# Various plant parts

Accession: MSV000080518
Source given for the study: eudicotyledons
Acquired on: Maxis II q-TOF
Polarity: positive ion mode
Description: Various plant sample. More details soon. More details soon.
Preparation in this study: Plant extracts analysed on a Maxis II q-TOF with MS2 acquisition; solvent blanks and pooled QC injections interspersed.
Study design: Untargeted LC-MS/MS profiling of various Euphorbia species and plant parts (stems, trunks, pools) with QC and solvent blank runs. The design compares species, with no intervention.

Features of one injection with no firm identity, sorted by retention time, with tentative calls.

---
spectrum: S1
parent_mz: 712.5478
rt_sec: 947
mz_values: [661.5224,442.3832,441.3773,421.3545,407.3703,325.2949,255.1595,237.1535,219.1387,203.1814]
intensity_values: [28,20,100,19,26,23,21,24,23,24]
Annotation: Ion formula probably C44H74NO6+. (p = 0.80).
Annotated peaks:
  203.1814: C15H23+
  219.1387: C14H19O2+
  255.1595: C14H23O4+
  407.3703: C30H47+

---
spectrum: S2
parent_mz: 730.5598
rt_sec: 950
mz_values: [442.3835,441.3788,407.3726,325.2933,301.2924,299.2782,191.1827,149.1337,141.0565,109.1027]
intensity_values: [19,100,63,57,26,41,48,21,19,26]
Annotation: Ion formula probably C44H76NO7+. This ion alone may not settle the call. (p = 0.72).
Annotated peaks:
  109.1027: C8H13+

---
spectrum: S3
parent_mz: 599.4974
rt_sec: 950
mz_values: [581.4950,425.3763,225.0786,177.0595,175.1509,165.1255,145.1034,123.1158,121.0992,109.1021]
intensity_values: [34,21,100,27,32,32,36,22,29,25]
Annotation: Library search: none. No formula scored well. By mass alone: 109.1021 C8H13+.
